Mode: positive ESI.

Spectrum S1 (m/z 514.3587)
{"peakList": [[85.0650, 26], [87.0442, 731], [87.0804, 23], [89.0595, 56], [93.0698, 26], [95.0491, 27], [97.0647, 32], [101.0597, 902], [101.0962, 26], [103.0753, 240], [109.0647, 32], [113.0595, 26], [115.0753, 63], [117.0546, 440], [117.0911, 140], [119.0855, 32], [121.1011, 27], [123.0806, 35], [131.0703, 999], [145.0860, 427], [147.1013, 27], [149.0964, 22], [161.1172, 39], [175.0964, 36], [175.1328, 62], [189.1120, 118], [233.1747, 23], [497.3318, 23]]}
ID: Tentative composition C24H52NO10+. Eluted at 8.1 min.
Fragment ions: 189.1120 C9H17O4+; 175.1328 C9H19O3+; 145.0860 C7H13O3+; 131.0703 C6H11O3+; 117.0911 C6H13O2+; 117.0546 C5H9O3+; 115.0753 C6H11O2+; 103.0753 C5H11O2+; 101.0597 C5H9O2+; 89.0595 C4H9O2+; 87.0442 C4H7O2+

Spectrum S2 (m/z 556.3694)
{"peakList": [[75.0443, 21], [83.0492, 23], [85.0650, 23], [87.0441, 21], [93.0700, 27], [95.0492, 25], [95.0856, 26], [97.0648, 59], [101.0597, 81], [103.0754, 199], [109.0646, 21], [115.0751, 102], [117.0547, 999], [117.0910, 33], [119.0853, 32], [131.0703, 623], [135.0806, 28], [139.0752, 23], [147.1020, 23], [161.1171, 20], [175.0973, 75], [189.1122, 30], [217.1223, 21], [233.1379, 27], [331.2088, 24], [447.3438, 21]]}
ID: C26H54NO11+; most likely C26H50O11 as [M+NH4]+. No structure assigned. Eluted at 8.2 min.
Fragment ions: 175.0973 C8H15O4+; 131.0703 C6H11O3+; 117.0547 C5H9O3+; 115.0751 C6H11O2+; 103.0754 C5H11O2+; 101.0597 C5H9O2+; 97.0648 C6H9O+

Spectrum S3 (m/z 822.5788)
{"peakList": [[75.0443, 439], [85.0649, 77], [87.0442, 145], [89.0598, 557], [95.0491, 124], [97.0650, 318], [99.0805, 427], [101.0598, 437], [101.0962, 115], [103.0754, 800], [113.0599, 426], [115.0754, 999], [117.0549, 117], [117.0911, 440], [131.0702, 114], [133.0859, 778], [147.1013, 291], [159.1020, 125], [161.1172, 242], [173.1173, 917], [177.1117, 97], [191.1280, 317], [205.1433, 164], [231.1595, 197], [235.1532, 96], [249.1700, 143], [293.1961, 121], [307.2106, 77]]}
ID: Fragments with one fitting formula: 173.1173 C9H17O3+, 161.1172 C8H17O3+, 159.1020 C8H15O3+, 147.1013 C7H15O3+, 133.0859 C6H13O3+, 131.0702 C6H11O3+, 117.0911 C6H13O2+, 117.0549 C5H9O3+, 115.0754 C6H11O2+, 113.0599 C6H9O2+, 103.0754 C5H11O2+, 101.0962 C6H13O+, 101.0598 C5H9O2+, 99.0805 C6H11O+, 97.0650 C6H9O+, 95.0491 C6H7O+, 89.0598 C4H9O2+, 87.0442 C4H7O2+, 85.0649 C5H9O+, 75.0443 C3H7O2+. Eluted at 8.2 min.

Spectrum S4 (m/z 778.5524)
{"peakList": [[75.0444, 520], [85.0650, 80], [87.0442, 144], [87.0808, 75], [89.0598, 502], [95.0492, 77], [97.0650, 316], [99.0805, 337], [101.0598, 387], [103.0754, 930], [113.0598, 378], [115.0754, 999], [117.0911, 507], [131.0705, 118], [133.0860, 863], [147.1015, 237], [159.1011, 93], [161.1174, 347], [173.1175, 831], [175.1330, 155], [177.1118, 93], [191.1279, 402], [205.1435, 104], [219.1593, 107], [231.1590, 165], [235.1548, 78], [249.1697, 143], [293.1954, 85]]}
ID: Fragments with one fitting formula: 173.1175 C9H17O3+, 161.1174 C8H17O3+, 147.1015 C7H15O3+, 133.0860 C6H13O3+, 131.0705 C6H11O3+, 117.0911 C6H13O2+, 115.0754 C6H11O2+, 113.0598 C6H9O2+, 103.0754 C5H11O2+, 101.0598 C5H9O2+, 99.0805 C6H11O+, 97.0650 C6H9O+, 95.0492 C6H7O+, 89.0598 C4H9O2+, 87.0808 C5H11O+, 87.0442 C4H7O2+, 85.0650 C5H9O+, 75.0444 C3H7O2+. Eluted at 8.3 min.

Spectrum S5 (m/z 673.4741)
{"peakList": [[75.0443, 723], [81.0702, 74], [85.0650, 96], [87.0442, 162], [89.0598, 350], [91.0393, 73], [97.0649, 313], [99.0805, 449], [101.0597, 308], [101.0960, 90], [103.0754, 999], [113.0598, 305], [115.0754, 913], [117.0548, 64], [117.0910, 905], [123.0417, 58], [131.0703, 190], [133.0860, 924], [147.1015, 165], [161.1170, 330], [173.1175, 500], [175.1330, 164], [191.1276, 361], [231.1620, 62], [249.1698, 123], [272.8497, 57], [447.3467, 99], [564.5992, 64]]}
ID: C33H69O13+; most likely C33H68O13 as [M+H]+. No structure assigned. Eluted at 8.3 min.
Fragment ions: 249.1698 C12H25O5+; 191.1276 C9H19O4+; 175.1330 C9H19O3+; 173.1175 C9H17O3+; 161.1170 C8H17O3+; 147.1015 C7H15O3+; 133.0860 C6H13O3+; 131.0703 C6H11O3+; 117.0910 C6H13O2+; 117.0548 C5H9O3+; 115.0754 C6H11O2+; 113.0598 C6H9O2+; 103.0754 C5H11O2+; 101.0960 C6H13O+; 101.0597 C5H9O2+; 99.0805 C6H11O+; 97.0649 C6H9O+; 91.0393 C3H7O3+; 89.0598 C4H9O2+; 87.0442 C4H7O2+; 85.0650 C5H9O+; 81.0702 C6H9+; 75.0443 C3H7O2+
Ranked candidates for C33H68O13 [M+H]+: CC(COCC(C)OC(C)COCC(C)OC(C)CO)OCC(O)COCC(C)OCC(C)OC(C)COCC(C)OC(C)CO (0.10); something else (0.90)

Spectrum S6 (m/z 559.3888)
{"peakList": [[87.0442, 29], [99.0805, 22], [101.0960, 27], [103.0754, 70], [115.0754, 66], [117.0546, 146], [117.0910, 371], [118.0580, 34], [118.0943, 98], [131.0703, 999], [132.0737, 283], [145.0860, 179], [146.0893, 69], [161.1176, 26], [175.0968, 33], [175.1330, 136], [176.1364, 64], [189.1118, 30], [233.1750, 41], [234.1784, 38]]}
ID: Fragments with one fitting formula: 145.0860 C7H13O3+, 131.0703 C6H11O3+, 117.0910 C6H13O2+, 117.0546 C5H9O3+, 115.0754 C6H11O2+, 103.0754 C5H11O2+. Eluted at 8.6 min.

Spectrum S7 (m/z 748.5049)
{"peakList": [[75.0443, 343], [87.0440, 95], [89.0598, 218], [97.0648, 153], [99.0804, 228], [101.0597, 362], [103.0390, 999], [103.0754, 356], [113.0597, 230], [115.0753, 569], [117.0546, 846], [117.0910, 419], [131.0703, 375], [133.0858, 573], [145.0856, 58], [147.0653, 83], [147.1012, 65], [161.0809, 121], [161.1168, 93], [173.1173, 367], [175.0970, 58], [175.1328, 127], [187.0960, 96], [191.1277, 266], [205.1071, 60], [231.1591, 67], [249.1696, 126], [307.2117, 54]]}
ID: Tentative composition C35H74NO15+. This spectrum alone may not be enough to confirm it. Eluted at 8.7 min.
Fragment ions: 307.2117 C15H31O6+; 249.1696 C12H25O5+; 231.1591 C12H23O4+; 205.1071 C9H17O5+; 191.1277 C9H19O4+; 187.0960 C9H15O4+; 175.1328 C9H19O3+; 175.0970 C8H15O4+; 173.1173 C9H17O3+; 161.1168 C8H17O3+; 161.0809 C7H13O4+; 147.1012 C7H15O3+; 147.0653 C6H11O4+; 145.0856 C7H13O3+; 133.0858 C6H13O3+; 131.0703 C6H11O3+; 117.0910 C6H13O2+; 117.0546 C5H9O3+; 115.0753 C6H11O2+; 113.0597 C6H9O2+; 103.0754 C5H11O2+; 103.0390 C4H7O3+; 101.0597 C5H9O2+; 99.0804 C6H11O+; 97.0648 C6H9O+; 89.0598 C4H9O2+; 87.0440 C4H7O2+; 75.0443 C3H7O2+
Ranked candidates for C35H70O15 [M+NH4]+: CCCCCCCCC(=O)OCCOCCOCCOCCOCCOCCOCCOCCOCCOCCOCCOCCOCCO (0.33); something else (0.67)

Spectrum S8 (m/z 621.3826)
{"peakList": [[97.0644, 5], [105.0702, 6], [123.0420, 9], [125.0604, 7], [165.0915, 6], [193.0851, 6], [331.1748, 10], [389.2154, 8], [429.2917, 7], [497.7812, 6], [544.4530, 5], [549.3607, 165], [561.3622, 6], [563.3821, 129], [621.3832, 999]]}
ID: C29H58NaO12+; most likely C29H58O12 as [M+Na]+. No structure assigned. Another ion of the same compound would help confirm this. Eluted at 8.8 min.
Fragment ions: 621.3832 precursor; 549.3607 C26H54NaO10+ loss of C3H4O2; 389.2154 C17H34NaO8+; 331.1748 C16H27O7+; 123.0420 C5H8NaO2+

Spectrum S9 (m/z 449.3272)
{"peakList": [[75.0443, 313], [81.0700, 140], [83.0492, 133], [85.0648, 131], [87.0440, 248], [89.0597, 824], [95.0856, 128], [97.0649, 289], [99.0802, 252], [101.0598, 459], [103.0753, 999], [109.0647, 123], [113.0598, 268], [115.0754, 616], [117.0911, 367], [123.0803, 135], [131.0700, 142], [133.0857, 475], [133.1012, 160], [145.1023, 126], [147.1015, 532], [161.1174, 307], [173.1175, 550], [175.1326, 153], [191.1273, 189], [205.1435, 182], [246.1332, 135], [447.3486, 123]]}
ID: Fragments with one fitting formula: 173.1175 C9H17O3+, 161.1174 C8H17O3+, 147.1015 C7H15O3+, 133.1012 C10H13+, 133.0857 C6H13O3+, 131.0700 C6H11O3+, 123.0803 C8H11O+, 117.0911 C6H13O2+, 115.0754 C6H11O2+, 113.0598 C6H9O2+, 109.0647 C7H9O+, 103.0753 C5H11O2+, 101.0598 C5H9O2+, 99.0802 C6H11O+, 97.0649 C6H9O+, 95.0856 C7H11+, 89.0597 C4H9O2+, 87.0440 C4H7O2+, 85.0648 C5H9O+, 83.0492 C5H7O+, 81.0700 C6H9+, 75.0443 C3H7O2+. Eluted at 8.8 min.

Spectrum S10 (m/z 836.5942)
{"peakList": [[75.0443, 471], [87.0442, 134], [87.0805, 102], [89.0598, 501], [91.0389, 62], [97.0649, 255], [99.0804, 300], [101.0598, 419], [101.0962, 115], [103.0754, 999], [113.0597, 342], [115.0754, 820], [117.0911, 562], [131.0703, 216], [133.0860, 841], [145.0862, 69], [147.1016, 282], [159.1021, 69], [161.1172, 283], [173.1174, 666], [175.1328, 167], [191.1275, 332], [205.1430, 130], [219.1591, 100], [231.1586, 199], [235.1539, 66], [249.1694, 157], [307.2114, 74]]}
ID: Tentative composition C40H86NO16+. Eluted at 8.9 min.
Fragment ions: 307.2114 C15H31O6+; 249.1694 C12H25O5+; 235.1539 C11H23O5+; 231.1586 C12H23O4+; 219.1591 C11H23O4+; 205.1430 C10H21O4+; 191.1275 C9H19O4+; 175.1328 C9H19O3+; 173.1174 C9H17O3+; 161.1172 C8H17O3+; 159.1021 C8H15O3+; 147.1016 C7H15O3+; 145.0862 C7H13O3+; 133.0860 C6H13O3+; 131.0703 C6H11O3+; 117.0911 C6H13O2+; 115.0754 C6H11O2+; 113.0597 C6H9O2+; 103.0754 C5H11O2+; 101.0962 C6H13O+; 101.0598 C5H9O2+; 99.0804 C6H11O+; 97.0649 C6H9O+; 91.0389 C3H7O3+; 89.0598 C4H9O2+; 87.0805 C5H11O+; 87.0442 C4H7O2+; 75.0443 C3H7O2+

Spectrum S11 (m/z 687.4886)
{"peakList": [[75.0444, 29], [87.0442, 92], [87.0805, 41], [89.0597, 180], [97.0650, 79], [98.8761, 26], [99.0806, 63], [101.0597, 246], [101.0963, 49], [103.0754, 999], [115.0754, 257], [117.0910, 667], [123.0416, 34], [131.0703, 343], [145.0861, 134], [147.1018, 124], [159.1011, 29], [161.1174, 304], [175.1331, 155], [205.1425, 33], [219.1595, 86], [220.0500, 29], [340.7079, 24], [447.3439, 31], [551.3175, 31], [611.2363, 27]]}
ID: Tentative composition C34H71O13+. Another ion of the same compound would help confirm this. Eluted at 9.0 min.
Fragment ions: 219.1595 C11H23O4+; 175.1331 C9H19O3+; 161.1174 C8H17O3+; 147.1018 C7H15O3+; 145.0861 C7H13O3+; 131.0703 C6H11O3+; 117.0910 C6H13O2+; 115.0754 C6H11O2+; 103.0754 C5H11O2+; 101.0963 C6H13O+; 101.0597 C5H9O2+; 99.0806 C6H11O+; 97.0650 C6H9O+; 89.0597 C4H9O2+; 87.0805 C5H11O+; 87.0442 C4H7O2+

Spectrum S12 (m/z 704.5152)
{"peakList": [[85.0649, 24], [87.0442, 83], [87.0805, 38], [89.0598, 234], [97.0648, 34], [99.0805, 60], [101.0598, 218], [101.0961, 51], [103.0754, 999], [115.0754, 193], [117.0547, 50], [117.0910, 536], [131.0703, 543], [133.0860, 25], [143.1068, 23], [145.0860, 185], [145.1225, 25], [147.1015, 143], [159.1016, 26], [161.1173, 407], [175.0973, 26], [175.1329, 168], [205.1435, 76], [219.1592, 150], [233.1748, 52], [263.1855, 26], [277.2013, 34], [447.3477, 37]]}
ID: C34H74NO13+; most likely C34H70O13 as [M+NH4]+. No structure assigned. Class: Organooxygen compounds. Eluted at 9.0 min.
Fragment ions: 233.1748 C12H25O4+; 219.1592 C11H23O4+; 205.1435 C10H21O4+; 175.1329 C9H19O3+; 161.1173 C8H17O3+; 147.1015 C7H15O3+; 145.0860 C7H13O3+; 131.0703 C6H11O3+; 117.0910 C6H13O2+; 117.0547 C5H9O3+; 115.0754 C6H11O2+; 103.0754 C5H11O2+; 101.0961 C6H13O+; 101.0598 C5H9O2+; 99.0805 C6H11O+; 89.0598 C4H9O2+; 87.0442 C4H7O2+

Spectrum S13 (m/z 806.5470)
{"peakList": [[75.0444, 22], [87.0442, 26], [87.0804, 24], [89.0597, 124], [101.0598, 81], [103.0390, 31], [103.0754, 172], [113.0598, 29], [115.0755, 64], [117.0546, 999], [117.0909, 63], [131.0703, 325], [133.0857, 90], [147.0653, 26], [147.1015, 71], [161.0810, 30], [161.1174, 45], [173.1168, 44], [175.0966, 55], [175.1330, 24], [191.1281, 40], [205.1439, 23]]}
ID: Fragments with one fitting formula: 147.1015 C7H15O3+, 133.0857 C6H13O3+, 131.0703 C6H11O3+, 117.0909 C6H13O2+, 117.0546 C5H9O3+, 115.0755 C6H11O2+, 103.0754 C5H11O2+, 101.0598 C5H9O2+, 89.0597 C4H9O2+. Eluted at 9.0 min.

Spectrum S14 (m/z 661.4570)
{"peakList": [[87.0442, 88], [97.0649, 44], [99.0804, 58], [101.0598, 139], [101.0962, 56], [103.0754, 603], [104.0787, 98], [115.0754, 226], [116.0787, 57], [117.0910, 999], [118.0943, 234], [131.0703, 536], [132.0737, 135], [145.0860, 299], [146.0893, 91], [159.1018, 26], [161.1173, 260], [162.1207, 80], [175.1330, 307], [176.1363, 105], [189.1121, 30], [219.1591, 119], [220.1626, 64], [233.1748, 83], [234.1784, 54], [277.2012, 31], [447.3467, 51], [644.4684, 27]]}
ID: C31H66NO13+; most likely C31H62O13 as [M+NH4]+. No structure assigned. The selected precursor is its M+1 isotope peak. Eluted at 9.0 min.

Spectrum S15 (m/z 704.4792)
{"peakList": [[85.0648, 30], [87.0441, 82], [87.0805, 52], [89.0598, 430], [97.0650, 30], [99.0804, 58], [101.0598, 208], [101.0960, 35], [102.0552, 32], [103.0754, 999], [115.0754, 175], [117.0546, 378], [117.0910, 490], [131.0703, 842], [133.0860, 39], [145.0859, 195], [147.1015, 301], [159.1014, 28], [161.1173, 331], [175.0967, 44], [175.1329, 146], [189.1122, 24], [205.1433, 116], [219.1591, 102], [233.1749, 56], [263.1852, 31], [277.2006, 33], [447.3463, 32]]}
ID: Fragments with one fitting formula: 161.1173 C8H17O3+, 147.1015 C7H15O3+, 145.0859 C7H13O3+, 131.0703 C6H11O3+, 117.0910 C6H13O2+, 117.0546 C5H9O3+, 115.0754 C6H11O2+, 103.0754 C5H11O2+, 101.0598 C5H9O2+, 99.0804 C6H11O+, 89.0598 C4H9O2+, 87.0805 C5H11O+, 87.0441 C4H7O2+. Candidate ion formulas, none certain: C33H70NO14+ (100% of fragment height). Eluted at 9.1 min.

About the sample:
Source given for the study: environmental samples
MS platform: Q Exactive
Material: seawater dissolved organic matter extract
Setting: dark incubation experiment
Extract: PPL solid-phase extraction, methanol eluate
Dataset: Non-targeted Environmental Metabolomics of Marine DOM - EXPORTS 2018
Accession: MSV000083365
